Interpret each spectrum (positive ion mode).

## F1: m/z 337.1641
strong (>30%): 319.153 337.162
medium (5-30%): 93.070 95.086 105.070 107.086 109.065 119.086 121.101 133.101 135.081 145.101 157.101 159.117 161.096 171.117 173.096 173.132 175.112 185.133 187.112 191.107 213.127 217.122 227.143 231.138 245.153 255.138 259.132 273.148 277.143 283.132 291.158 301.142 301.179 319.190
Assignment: Losses from the precursor: CH2O2 to 291.158, CH2O2 + H2O to 273.148, C6H10O5 to 175.112, C6H12O6 to 157.101. Fragments with one fitting formula: 173.132 C13H17+, 173.096 C12H13O+, 161.096 C11H13O+, 159.117 C12H15+, 157.101 C12H13+, 145.101 C11H13+, 135.081 C9H11O+, 119.086 C9H11+, 109.065 C7H9O+, 107.086 C8H11+, 105.070 C8H9+, 95.086 C7H11+, 93.070 C7H9+. Retention 5.8 min.

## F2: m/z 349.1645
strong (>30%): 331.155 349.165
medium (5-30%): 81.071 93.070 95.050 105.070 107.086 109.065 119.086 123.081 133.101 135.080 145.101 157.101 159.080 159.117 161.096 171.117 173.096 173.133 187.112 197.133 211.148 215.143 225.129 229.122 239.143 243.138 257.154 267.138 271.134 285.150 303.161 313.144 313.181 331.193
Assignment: Likely formula C19H24O6 ([M+H]+, ion C19H25O6+). (p = 0.87). Retention 5.9 min.
Peaks:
m/z 81.071 C6H9+
m/z 93.070 C7H9+
m/z 95.050 C6H7O+
m/z 105.070 C8H9+
m/z 107.086 C8H11+
m/z 109.065 C7H9O+
m/z 119.086 C9H11+
m/z 135.080 C9H11O+
m/z 145.101 C11H13+
m/z 157.101 C12H13+
m/z 159.080 C11H11O+
m/z 159.117 C12H15+
m/z 161.096 C11H13O+
m/z 171.117 C13H15+
m/z 173.096 C12H13O+
m/z 173.133 C13H17+
m/z 187.112 C13H15O+
m/z 197.133 C15H17+
m/z 211.148 C16H19+
m/z 215.143 C15H19O+
m/z 225.129 C16H17O+
m/z 229.122 C15H17O2+
m/z 239.143 C17H19O+
m/z 243.138 C16H19O2+
m/z 257.154 C17H21O2+
m/z 267.138 C18H19O2+
m/z 271.134 C17H19O3+
m/z 285.150 C18H21O3+
m/z 313.144 C19H21O4+
m/z 331.155 C19H23O5+
m/z 349.165 C19H25O6+ (precursor)

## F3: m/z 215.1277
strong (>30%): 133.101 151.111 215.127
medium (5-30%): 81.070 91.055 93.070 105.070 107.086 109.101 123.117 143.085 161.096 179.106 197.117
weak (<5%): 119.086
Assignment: Tentatively the lipid FA 11:2;O2 (C11H18O4, [M+H]+). (p = 0.61). Retention 5.9 min.
Peaks:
m/z 81.070 C6H9+
m/z 91.055 C7H7+
m/z 93.070 C7H9+
m/z 105.070 C8H9+
m/z 107.086 C8H11+
m/z 109.101 C8H13+
m/z 119.086 C9H11+
m/z 123.117 C9H15+
m/z 143.085 C11H11+
m/z 151.111 C10H15O+
m/z 161.096 C11H13O+
m/z 179.106 C11H15O2+
m/z 197.117 C11H17O3+
m/z 215.127 C11H19O4+ (precursor)

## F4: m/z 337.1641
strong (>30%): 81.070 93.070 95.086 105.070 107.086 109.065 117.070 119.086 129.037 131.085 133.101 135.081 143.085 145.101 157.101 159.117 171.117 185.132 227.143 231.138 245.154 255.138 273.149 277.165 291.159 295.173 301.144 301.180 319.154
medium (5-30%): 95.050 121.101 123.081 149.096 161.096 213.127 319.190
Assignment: Likely formula C18H24O6 ([M+H]+, ion C18H25O6+). (p = 0.88). Retention 6.0 min.
Peaks:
m/z 81.070 C6H9+
m/z 93.070 C7H9+
m/z 95.050 C6H7O+
m/z 95.086 C7H11+
m/z 105.070 C8H9+
m/z 107.086 C8H11+
m/z 109.065 C7H9O+
m/z 117.070 C9H9+
m/z 119.086 C9H11+
m/z 131.085 C10H11+
m/z 135.081 C9H11O+
m/z 143.085 C11H11+
m/z 145.101 C11H13+
m/z 149.096 C10H13O+
m/z 157.101 C12H13+
m/z 159.117 C12H15+
m/z 161.096 C11H13O+
m/z 171.117 C13H15+
m/z 185.132 C14H17+
m/z 213.127 C15H17O+
m/z 227.143 C16H19O+
m/z 231.138 C15H19O2+
m/z 245.154 C16H21O2+
m/z 255.138 C17H19O2+
m/z 273.149 C17H21O3+
m/z 301.144 C18H21O4+

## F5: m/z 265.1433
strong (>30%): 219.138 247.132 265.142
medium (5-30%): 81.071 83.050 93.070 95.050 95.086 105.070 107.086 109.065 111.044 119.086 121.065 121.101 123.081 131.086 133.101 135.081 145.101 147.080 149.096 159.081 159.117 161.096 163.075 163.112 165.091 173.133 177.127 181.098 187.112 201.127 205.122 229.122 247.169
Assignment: Losses from the precursor: 2 H2O to 229.122, CH2O2 to 219.138, C2H4O2 to 205.122, CH2O2 + H2O to 201.127. Fragments with one fitting formula: 173.133 C13H17+, 163.112 C11H15O+, 161.096 C11H13O+, 159.117 C12H15+, 159.081 C11H11O+, 149.096 C10H13O+, 147.080 C10H11O+, 145.101 C11H13+, 135.081 C9H11O+, 131.086 C10H11+, 121.065 C8H9O+, 119.086 C9H11+, 111.044 C6H7O2+, 109.065 C7H9O+, 107.086 C8H11+, 105.070 C8H9+, 95.086 C7H11+, 95.050 C6H7O+, 93.070 C7H9+, 83.050 C5H7O+, 81.071 C6H9+. Retention 6.1 min.

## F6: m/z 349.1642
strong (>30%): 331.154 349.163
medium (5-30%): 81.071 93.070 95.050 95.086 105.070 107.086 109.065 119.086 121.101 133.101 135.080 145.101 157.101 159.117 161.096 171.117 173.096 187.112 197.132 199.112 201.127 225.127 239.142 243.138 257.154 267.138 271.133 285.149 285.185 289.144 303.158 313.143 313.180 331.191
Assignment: Likely formula C19H24O6 ([M+H]+, ion C19H25O6+). (p = 0.88). Retention 6.1 min.
Peaks:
m/z 81.071 C6H9+
m/z 93.070 C7H9+
m/z 95.050 C6H7O+
m/z 95.086 C7H11+
m/z 105.070 C8H9+
m/z 107.086 C8H11+
m/z 109.065 C7H9O+
m/z 119.086 C9H11+
m/z 135.080 C9H11O+
m/z 145.101 C11H13+
m/z 157.101 C12H13+
m/z 159.117 C12H15+
m/z 161.096 C11H13O+
m/z 171.117 C13H15+
m/z 173.096 C12H13O+
m/z 187.112 C13H15O+
m/z 197.132 C15H17+
m/z 199.112 C14H15O+
m/z 201.127 C14H17O+
m/z 225.127 C16H17O+
m/z 243.138 C16H19O2+
m/z 257.154 C17H21O2+
m/z 267.138 C18H19O2+
m/z 271.133 C17H19O3+
m/z 285.149 C18H21O3+
m/z 289.144 C17H21O4+
m/z 313.143 C19H21O4+
m/z 331.154 C19H23O5+
m/z 349.163 C19H25O6+ (precursor)

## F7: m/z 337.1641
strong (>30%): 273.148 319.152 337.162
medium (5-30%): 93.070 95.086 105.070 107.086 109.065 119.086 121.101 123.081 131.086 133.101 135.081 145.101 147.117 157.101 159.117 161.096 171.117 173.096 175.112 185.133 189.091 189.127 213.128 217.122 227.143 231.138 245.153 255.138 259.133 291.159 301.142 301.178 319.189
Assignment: Losses from the precursor: CH2O2 to 291.159, C6H10O5 to 175.112, C6H12O6 to 157.101. Fragments with one fitting formula: 171.117 C13H15+, 161.096 C11H13O+, 159.117 C12H15+, 157.101 C12H13+, 147.117 C11H15+, 145.101 C11H13+, 135.081 C9H11O+, 131.086 C10H11+, 119.086 C9H11+, 109.065 C7H9O+, 107.086 C8H11+, 105.070 C8H9+, 95.086 C7H11+, 93.070 C7H9+. Retention 6.2 min.

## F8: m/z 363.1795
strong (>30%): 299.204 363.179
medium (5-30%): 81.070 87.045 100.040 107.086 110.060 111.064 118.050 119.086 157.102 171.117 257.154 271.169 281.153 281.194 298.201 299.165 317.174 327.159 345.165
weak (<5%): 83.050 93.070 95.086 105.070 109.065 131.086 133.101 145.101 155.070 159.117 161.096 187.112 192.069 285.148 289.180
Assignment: Likely formula C20H26O6 ([M+H]+, ion C20H27O6+). Some main peaks are unassigned, so the spectrum may be mixed. Retention 6.2 min.

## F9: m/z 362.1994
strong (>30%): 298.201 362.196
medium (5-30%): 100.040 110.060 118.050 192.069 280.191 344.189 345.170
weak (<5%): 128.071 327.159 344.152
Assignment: Ranked ion formulas (unconfirmed): C17H32NO5S+, score 0.78. The first would be C17H31NO5S as [M+H]+. Under C17H32NO5S+: peaks explained: 298.201 C16H28NO4+, 280.191 C16H26NO3+, 192.069 C7H14NO3S+, 128.071 C6H10NO2+, 118.050 C4H8NO3+, 110.060 C6H8NO+, 100.040 C4H6NO2+. Retention 6.2 min.

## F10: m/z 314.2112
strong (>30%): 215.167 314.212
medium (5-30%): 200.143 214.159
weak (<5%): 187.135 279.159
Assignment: Likely formula C20H27NO2 ([M+H]+, ion C20H28NO2+). (p = 0.72). Retention 6.3 min.
Peaks:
m/z 200.143 C14H18N+
m/z 214.159 C15H20N+
m/z 215.167 C15H21N+•
m/z 314.212 C20H28NO2+ (precursor)

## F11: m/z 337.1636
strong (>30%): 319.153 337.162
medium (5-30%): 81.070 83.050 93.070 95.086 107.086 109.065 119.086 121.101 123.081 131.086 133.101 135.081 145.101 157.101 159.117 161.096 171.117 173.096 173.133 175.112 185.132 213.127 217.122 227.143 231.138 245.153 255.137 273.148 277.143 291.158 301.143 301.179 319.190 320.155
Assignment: Losses from the precursor: H2O to 319.153, 2 H2O to 301.143, CH2O2 to 291.158, CH2O2 + H2O to 273.148. Fragments with one fitting formula: 173.133 C13H17+, 161.096 C11H13O+, 159.117 C12H15+, 157.101 C12H13+, 145.101 C11H13+, 135.081 C9H11O+, 131.086 C10H11+, 119.086 C9H11+, 109.065 C7H9O+, 107.086 C8H11+, 95.086 C7H11+, 93.070 C7H9+, 83.050 C5H7O+, 81.070 C6H9+. Retention 6.3 min.

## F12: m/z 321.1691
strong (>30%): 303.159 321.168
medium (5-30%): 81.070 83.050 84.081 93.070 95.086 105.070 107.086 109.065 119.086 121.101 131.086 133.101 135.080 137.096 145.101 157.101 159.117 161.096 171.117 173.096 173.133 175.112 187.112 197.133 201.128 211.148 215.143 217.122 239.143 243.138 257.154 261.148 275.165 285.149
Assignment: Losses from the precursor: H2O to 303.159, 2 H2O to 285.149, C2H4O2 to 261.148, CH2O2 + H2O to 257.154. Fragments with one fitting formula: 173.133 C13H17+, 173.096 C12H13O+, 159.117 C12H15+, 157.101 C12H13+, 145.101 C11H13+, 137.096 C9H13O+, 135.080 C9H11O+, 131.086 C10H11+, 119.086 C9H11+, 109.065 C7H9O+, 107.086 C8H11+, 105.070 C8H9+, 95.086 C7H11+, 93.070 C7H9+, 84.081 C5H10N+, 83.050 C5H7O+, 81.070 C6H9+. Often a marker: 84.081 (lysine or pipecolate immonium); isomers are possible. Retention 6.3 min.

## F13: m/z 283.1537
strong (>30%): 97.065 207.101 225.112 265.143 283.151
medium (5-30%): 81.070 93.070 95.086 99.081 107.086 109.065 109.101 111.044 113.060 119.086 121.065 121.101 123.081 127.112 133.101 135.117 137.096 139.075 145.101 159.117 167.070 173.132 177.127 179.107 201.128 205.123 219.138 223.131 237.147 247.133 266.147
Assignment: Losses from the precursor: H2O to 265.143, 2 H2O to 247.133, CH2O2 + H2O to 219.138. Fragments with one fitting formula: 173.132 C13H17+, 159.117 C12H15+, 145.101 C11H13+, 137.096 C9H13O+, 135.117 C10H15+, 127.112 C8H15O+, 121.065 C8H9O+, 119.086 C9H11+, 113.060 C6H9O2+, 111.044 C6H7O2+, 109.101 C8H13+, 109.065 C7H9O+, 107.086 C8H11+, 99.081 C6H11O+, 97.065 C6H9O+, 95.086 C7H11+, 93.070 C7H9+, 81.070 C6H9+. Retention 6.4 min.

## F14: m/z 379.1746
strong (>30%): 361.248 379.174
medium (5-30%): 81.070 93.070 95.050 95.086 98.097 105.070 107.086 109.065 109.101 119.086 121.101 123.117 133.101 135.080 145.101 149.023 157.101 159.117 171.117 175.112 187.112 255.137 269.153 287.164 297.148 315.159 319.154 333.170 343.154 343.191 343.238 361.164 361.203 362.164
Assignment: Likely formula C20H26O7 ([M+H]+, ion C20H27O7+). (p = 0.94). Retention 6.4 min.
Peaks:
m/z 81.070 C6H9+
m/z 93.070 C7H9+
m/z 95.050 C6H7O+
m/z 95.086 C7H11+
m/z 105.070 C8H9+
m/z 107.086 C8H11+
m/z 109.065 C7H9O+
m/z 109.101 C8H13+
m/z 119.086 C9H11+
m/z 123.117 C9H15+
m/z 135.080 C9H11O+
m/z 145.101 C11H13+
m/z 149.023 C8H5O3+
m/z 157.101 C12H13+
m/z 159.117 C12H15+
m/z 171.117 C13H15+
m/z 175.112 C12H15O+
m/z 187.112 C13H15O+
m/z 269.153 C18H21O2+
m/z 287.164 C18H23O3+
m/z 297.148 C19H21O3+
m/z 315.159 C19H23O4+
m/z 319.154 C18H23O5+
m/z 333.170 C19H25O5+
m/z 379.174 C20H27O7+ (precursor)

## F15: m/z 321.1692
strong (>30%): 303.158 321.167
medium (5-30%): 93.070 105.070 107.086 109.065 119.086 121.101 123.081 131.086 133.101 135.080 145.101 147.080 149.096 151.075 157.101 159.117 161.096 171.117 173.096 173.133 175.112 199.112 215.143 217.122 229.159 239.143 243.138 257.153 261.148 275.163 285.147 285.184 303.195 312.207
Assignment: Losses from the precursor: C2H4O2 to 261.148, CH2O2 + H2O to 257.153, C6H10O4 to 175.112, C6H10O5 to 159.117. Fragments with one fitting formula: 173.133 C13H17+, 173.096 C12H13O+, 171.117 C13H15+, 161.096 C11H13O+, 157.101 C12H13+, 149.096 C10H13O+, 147.080 C10H11O+, 145.101 C11H13+, 135.080 C9H11O+, 131.086 C10H11+, 119.086 C9H11+, 109.065 C7H9O+, 107.086 C8H11+, 105.070 C8H9+, 93.070 C7H9+. Retention 6.4 min.

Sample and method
Source given for the study: environmental samples
Mass spectrometer: Q Exactive
Sample: storage ph: 7; setting: coastal seawater pier; time: 20 h; dose: 10 ng; material: seawater extracted on PPL resin; treatment: xenobiotic mix spike
Study: Ocean Xenobiotoc PPL Extraction Efficiency Experiment
MassIVE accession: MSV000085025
